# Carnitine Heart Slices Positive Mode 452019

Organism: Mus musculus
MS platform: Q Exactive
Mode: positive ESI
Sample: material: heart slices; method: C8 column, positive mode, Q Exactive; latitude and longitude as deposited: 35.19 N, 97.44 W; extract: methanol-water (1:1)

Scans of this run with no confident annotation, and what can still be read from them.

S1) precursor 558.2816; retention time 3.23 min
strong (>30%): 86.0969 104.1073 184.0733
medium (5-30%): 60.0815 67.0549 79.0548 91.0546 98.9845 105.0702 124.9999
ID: Candidate ion formulas, none certain: C27H45NO9P+ 0.63. The first would be C27H44NO9P as [M+H]+. If C27H45NO9P+: main product ions: 124.9999 C2H6O4P+, 105.0702 C8H9+, 104.1073 C5H14NO+, 98.9845 H4O4P+, 91.0546 C7H7+, 86.0969 C5H12N+, 79.0548 C6H7+, 67.0549 C5H7+, 60.0815 C3H10N+. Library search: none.

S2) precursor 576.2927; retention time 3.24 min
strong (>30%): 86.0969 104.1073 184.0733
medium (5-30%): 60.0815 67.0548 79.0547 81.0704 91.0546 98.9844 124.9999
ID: Candidate ion formulas, none certain: C27H47NO10P+ 0.62; C32H43NNaO7+ 0.17. The first would be C27H46NO10P as [M+H]+. If C27H47NO10P+: assigned ions: 124.9999 C2H6O4P+, 104.1073 C5H14NO+, 98.9844 H4O4P+, 91.0546 C7H7+, 86.0969 C5H12N+, 81.0704 C6H9+, 79.0547 C6H7+, 67.0548 C5H7+, 60.0815 C3H10N+. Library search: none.

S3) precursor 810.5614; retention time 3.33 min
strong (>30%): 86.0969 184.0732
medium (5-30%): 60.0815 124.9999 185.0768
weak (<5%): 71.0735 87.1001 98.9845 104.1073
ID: Tentative composition C45H81NO9P+.
Peak assignments: 124.9999 = C2H6O4P+ | 86.0969 = C5H12N+ | 60.0815 = C3H10N+

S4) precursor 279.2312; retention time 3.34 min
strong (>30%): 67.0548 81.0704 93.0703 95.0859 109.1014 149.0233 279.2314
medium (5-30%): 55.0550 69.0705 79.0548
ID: Tentatively the lipid FA 18:2;O (C18H32O3, [M+H-H2O]+). (p = 0.54).
Peak assignments: 279.2314 = C18H31O2+ precursor | 109.1014 = C8H13+ | 95.0859 = C7H11+ | 93.0703 = C7H9+ | 81.0704 = C6H9+ | 79.0548 = C6H7+ | 69.0705 = C5H9+ | 67.0548 = C5H7+ | 55.0550 = C4H7+

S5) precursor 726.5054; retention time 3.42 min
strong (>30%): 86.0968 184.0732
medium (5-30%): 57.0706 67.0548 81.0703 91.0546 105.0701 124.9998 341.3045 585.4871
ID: Tentative composition C40H73NO8P+. Class: Glycerophospholipids. (p = 0.79).
Peak assignments: 585.4871 = C38H65O4+ | 341.3045 = C21H41O3+ | 124.9998 = C2H6O4P+ | 105.0701 = C8H9+ | 91.0546 = C7H7+ | 86.0968 = C5H12N+ | 81.0703 = C6H9+ | 67.0548 = C5H7+ | 57.0706 = C4H9+

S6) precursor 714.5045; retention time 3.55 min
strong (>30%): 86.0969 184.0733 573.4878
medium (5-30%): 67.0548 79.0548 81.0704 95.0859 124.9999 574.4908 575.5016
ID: Tentative composition C39H73NO8P+. (p = 0.82).
Peak assignments: 573.4878 = C37H65O4+ | 124.9999 = C2H6O4P+ | 95.0859 = C7H11+ | 86.0969 = C5H12N+ | 81.0704 = C6H9+ | 79.0548 = C6H7+ | 67.0548 = C5H7+

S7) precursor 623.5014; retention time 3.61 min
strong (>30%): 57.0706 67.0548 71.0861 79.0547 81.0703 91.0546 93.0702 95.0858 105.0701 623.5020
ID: Tentative composition C41H67O4+.
Peak assignments: 623.5020 = C41H67O4+ precursor | 105.0701 = C8H9+ | 95.0858 = C7H11+ | 93.0702 = C7H9+ | 91.0546 = C7H7+ | 81.0703 = C6H9+ | 79.0547 = C6H7+ | 71.0861 = C5H11+ | 67.0548 = C5H7+ | 57.0706 = C4H9+

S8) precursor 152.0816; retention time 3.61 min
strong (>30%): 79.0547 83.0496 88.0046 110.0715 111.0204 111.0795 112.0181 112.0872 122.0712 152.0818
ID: Tentative composition C7H10N3O+. (p = 0.84).
Peak assignments: 152.0818 = C7H10N3O+ precursor | 122.0712 = C6H8N3+ loss of CH2O | 110.0715 = C5H8N3+ loss of C2H2O | 83.0496 = C5H7O+ loss of C2H3N3 | 79.0547 = C6H7+ loss of CH3N3O

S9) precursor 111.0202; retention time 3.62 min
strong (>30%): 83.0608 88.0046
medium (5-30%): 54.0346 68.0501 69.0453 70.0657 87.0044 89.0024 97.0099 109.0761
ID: No formula scored well. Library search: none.

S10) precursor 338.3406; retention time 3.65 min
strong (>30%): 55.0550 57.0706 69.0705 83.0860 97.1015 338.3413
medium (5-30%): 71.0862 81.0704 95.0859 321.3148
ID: Ion C22H44NO+, likely [M+H]+ of C22H43NO; structure open. Class: Fatty Acyls. (p = 0.93).
Peak assignments: 338.3413 = C22H44NO+ precursor | 321.3148 = C22H41O+ loss of NH3 | 97.1015 = C7H13+ | 95.0859 = C7H11+ | 83.0860 = C6H11+ | 81.0704 = C6H9+ | 71.0862 = C5H11+ | 69.0705 = C5H9+ | 57.0706 = C4H9+ | 55.0550 = C4H7+

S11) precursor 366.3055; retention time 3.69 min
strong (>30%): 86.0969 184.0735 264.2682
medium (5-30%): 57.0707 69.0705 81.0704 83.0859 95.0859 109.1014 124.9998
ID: By mass alone: 109.1014 C8H13+, 95.0859 C7H11+, 86.0969 C5H12N+, 83.0859 C6H11+, 81.0704 C6H9+, 69.0705 C5H9+, 57.0707 C4H9+. No formula scored well. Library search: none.

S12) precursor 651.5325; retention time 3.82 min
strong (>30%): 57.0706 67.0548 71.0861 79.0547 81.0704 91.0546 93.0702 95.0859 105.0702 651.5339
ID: Tentative composition C43H71O4+.
Peak assignments: 651.5339 = C43H71O4+ precursor | 105.0702 = C8H9+ | 95.0859 = C7H11+ | 93.0702 = C7H9+ | 91.0546 = C7H7+ | 81.0704 = C6H9+ | 79.0547 = C6H7+ | 71.0861 = C5H11+ | 67.0548 = C5H7+ | 57.0706 = C4H9+

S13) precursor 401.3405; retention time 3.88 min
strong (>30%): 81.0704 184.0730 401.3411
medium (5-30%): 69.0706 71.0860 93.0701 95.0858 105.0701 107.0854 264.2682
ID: By mass alone: 107.0854 C8H11+, 105.0701 C8H9+, 95.0858 C7H11+, 93.0701 C7H9+, 81.0704 C6H9+, 71.0860 C5H11+, 69.0706 C5H9+. No formula scored well. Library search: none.

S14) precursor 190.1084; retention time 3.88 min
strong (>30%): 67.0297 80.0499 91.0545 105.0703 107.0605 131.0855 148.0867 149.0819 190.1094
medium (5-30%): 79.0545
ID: Tentative composition C9H12N5+. (p = 0.78).
Peak assignments: 190.1094 = C9H12N5+ precursor | 149.0819 = C7H9N4+ loss of C2H3N | 148.0867 = C8H10N3+ loss of CH2N2 | 107.0605 = C6H7N2+ loss of C3H5N3 | 80.0499 = C5H6N+ | 79.0545 = C6H7+ | 67.0297 = C3H3N2+

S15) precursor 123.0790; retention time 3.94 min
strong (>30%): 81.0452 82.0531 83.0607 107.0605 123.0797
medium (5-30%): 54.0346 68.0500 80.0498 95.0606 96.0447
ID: By mass alone: 107.0605 C6H7N2+, 95.0606 C5H7N2+, 83.0607 C4H7N2+, 81.0452 C4H5N2+, 80.0498 C5H6N+, 68.0500 C4H6N+, 54.0346 C3H4N+. No formula scored well. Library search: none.

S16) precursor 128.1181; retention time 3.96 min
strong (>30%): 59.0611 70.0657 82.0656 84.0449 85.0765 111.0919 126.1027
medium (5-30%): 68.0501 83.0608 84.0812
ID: Ion formula C6H14N3+; adduct and structure open. (p = 0.99).
Peak assignments: 111.0919 = C6H11N2+ loss of NH3 | 85.0765 = C4H9N2+ loss of C2H5N | 84.0812 = C5H10N+ loss of CH4N2 | 83.0608 = C4H7N2+ loss of C2H7N | 82.0656 = C5H8N+ loss of CH6N2 | 70.0657 = C4H8N+ loss of C2H6N2 | 68.0501 = C4H6N+ loss of C2H8N2 | 59.0611 = C2H7N2+ loss of C4H7N

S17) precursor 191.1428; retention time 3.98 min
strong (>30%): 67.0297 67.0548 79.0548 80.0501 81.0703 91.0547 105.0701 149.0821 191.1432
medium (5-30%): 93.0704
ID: Tentative composition C13H19O+. (p = 0.83).
Peak assignments: 191.1432 = C13H19O+ precursor | 105.0701 = C8H9+ loss of C5H10O | 93.0704 = C7H9+ loss of C6H10O | 91.0547 = C7H7+ | 81.0703 = C6H9+ | 79.0548 = C6H7+ | 67.0548 = C5H7+

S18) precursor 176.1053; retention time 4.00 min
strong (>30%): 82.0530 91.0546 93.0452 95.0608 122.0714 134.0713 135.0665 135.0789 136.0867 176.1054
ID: By mass alone: 136.0867 C7H10N3+, 134.0713 C7H8N3+, 122.0714 C6H8N3+. No formula scored well. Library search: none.

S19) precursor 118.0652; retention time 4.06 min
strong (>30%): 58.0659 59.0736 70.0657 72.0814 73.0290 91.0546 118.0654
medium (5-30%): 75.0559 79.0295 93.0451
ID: Ion formula C8H8N+; adduct and structure open.

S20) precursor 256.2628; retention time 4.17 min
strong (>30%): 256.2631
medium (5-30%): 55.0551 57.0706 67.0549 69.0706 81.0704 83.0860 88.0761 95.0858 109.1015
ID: Tentatively Palmitamide, CCCCCCCCCCCCCCCC(N)=O or a related isomer (C16H33NO, [M+H]+). (p = 0.59).
Peak assignments: 256.2631 = C16H34NO+ precursor | 109.1015 = C8H13+ | 95.0858 = C7H11+ | 88.0761 = C4H10NO+ | 83.0860 = C6H11+ | 81.0704 = C6H9+ | 69.0706 = C5H9+ | 67.0549 = C5H7+ | 57.0706 = C4H9+ | 55.0551 = C4H7+
Candidates, with the chance of each: Palmitamide, CCCCCCCCCCCCCCCC(N)=O as [M+H]+, p=0.59 | hexadec-11-en-2-one, CCCCC=CCCCCCCCCC(C)=O as [M+NH4]+, p=0.04 | other, p=0.37

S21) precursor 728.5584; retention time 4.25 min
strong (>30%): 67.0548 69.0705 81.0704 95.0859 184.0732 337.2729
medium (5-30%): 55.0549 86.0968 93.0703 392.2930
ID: Ion formula C41H79NO7P+; adduct and structure open. Class: Glycerophospholipids. (p = 0.94).
Peak assignments: 392.2930 = C20H43NO4P+ | 95.0859 = C7H11+ | 93.0703 = C7H9+ | 86.0968 = C5H12N+ | 81.0704 = C6H9+ | 69.0705 = C5H9+ | 67.0548 = C5H7+ | 55.0549 = C4H7+

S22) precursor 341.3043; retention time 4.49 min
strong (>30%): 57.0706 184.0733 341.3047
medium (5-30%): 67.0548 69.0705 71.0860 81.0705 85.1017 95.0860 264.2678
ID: By mass alone: 95.0860 C7H11+, 85.1017 C6H13+, 81.0705 C6H9+, 71.0860 C5H11+, 69.0705 C5H9+, 67.0548 C5H7+, 57.0706 C4H9+. No formula scored well. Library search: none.

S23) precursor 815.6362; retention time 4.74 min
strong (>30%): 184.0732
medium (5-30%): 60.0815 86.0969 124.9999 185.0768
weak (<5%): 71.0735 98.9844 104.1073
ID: Tentatively the lipid PC 38:2 (C46H88NO8P, [M+H]+). What was isolated is the M+1 isotope of that ion. (p = 0.68)

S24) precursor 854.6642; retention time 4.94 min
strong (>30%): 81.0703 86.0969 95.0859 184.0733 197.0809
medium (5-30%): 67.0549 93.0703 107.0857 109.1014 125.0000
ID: By mass alone: 109.1014 C8H13+, 107.0857 C8H11+, 95.0859 C7H11+, 93.0703 C7H9+, 86.0969 C5H12N+, 81.0703 C6H9+, 67.0549 C5H7+. No formula scored well. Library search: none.

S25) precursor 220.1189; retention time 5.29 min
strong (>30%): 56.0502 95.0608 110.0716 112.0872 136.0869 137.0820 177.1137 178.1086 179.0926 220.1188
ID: Tentative composition C10H14N5O+. This scan alone may not settle the call. (p = 0.86).
Peak assignments: 220.1188 = C10H14N5O+ precursor | 179.0926 = C8H11N4O+ loss of C2H3N | 178.1086 = C8H12N5+ loss of C2H2O | 137.0820 = C6H9N4+ loss of C4H5NO | 136.0869 = C7H10N3+ loss of C3H4N2O | 112.0872 = C5H10N3+ | 110.0716 = C5H8N3+ | 95.0608 = C5H7N2+ | 56.0502 = C3H6N+

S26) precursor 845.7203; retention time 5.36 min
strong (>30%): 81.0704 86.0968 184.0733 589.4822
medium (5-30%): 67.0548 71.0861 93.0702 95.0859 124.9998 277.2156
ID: By mass alone: 95.0859 C7H11+, 93.0702 C7H9+, 86.0968 C5H12N+, 81.0704 C6H9+, 71.0861 C5H11+, 67.0548 C5H7+. No formula scored well. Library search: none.

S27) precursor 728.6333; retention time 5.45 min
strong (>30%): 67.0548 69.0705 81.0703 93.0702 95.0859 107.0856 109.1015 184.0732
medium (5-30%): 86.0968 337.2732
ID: By mass alone: 109.1015 C8H13+, 107.0856 C8H11+, 95.0859 C7H11+, 93.0702 C7H9+, 86.0968 C5H12N+, 81.0703 C6H9+, 69.0705 C5H9+, 67.0548 C5H7+. No formula scored well. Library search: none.

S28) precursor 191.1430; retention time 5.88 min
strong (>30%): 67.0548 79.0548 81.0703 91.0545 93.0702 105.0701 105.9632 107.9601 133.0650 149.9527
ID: Tentative composition C13H19O+. (p = 0.54).
Peak assignments: 133.0650 = C9H9O+ loss of C4H10 | 105.0701 = C8H9+ loss of C5H10O | 93.0702 = C7H9+ loss of C6H10O | 91.0545 = C7H7+ | 81.0703 = C6H9+ | 79.0548 = C6H7+ | 67.0548 = C5H7+

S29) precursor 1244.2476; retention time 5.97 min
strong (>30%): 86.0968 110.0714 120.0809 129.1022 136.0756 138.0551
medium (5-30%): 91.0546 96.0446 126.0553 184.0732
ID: By mass alone: 126.0553 C6H8NO2+, 120.0809 C8H10N+, 110.0714 C5H8N3+, 96.0446 C5H6NO+, 91.0546 C7H7+, 86.0968 C5H12N+. No formula scored well. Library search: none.

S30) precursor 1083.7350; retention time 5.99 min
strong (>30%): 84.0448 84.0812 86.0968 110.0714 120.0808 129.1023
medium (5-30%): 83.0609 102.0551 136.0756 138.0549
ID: By mass alone: 120.0808 C8H10N+, 110.0714 C5H8N3+, 102.0551 C4H8NO2+, 86.0968 C5H12N+, 84.0812 C5H10N+, 84.0448 C4H6NO+, 83.0609 C4H7N2+. No formula scored well. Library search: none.

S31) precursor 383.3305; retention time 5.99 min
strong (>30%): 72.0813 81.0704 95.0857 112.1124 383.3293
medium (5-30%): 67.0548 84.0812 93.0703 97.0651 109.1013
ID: By mass alone: 112.1124 C7H14N+, 109.1013 C8H13+, 97.0651 C6H9O+, 95.0857 C7H11+, 93.0703 C7H9+, 84.0812 C5H10N+, 81.0704 C6H9+, 72.0813 C4H10N+, 67.0548 C5H7+. No formula scored well. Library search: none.

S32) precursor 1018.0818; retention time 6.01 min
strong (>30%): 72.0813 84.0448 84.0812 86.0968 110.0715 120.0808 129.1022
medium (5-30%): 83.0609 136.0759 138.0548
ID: By mass alone: 120.0808 C8H10N+, 110.0715 C5H8N3+, 86.0968 C5H12N+, 84.0812 C5H10N+, 84.0448 C4H6NO+, 83.0609 C4H7N2+, 72.0813 C4H10N+. No formula scored well. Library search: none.

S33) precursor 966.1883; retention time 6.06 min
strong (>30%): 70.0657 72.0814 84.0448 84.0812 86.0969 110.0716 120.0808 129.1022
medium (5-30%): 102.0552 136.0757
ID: By mass alone: 120.0808 C8H10N+, 110.0716 C5H8N3+, 102.0552 C4H8NO2+, 86.0969 C5H12N+, 84.0812 C5H10N+, 84.0448 C4H6NO+, 72.0814 C4H10N+, 70.0657 C4H8N+. No formula scored well. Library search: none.

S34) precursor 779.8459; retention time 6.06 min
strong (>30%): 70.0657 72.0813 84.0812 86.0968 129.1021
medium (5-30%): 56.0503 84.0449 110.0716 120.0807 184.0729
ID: By mass alone: 120.0807 C8H10N+, 110.0716 C5H8N3+, 86.0968 C5H12N+, 84.0812 C5H10N+, 84.0449 C4H6NO+, 72.0813 C4H10N+, 70.0657 C4H8N+, 56.0503 C3H6N+. No formula scored well. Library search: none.
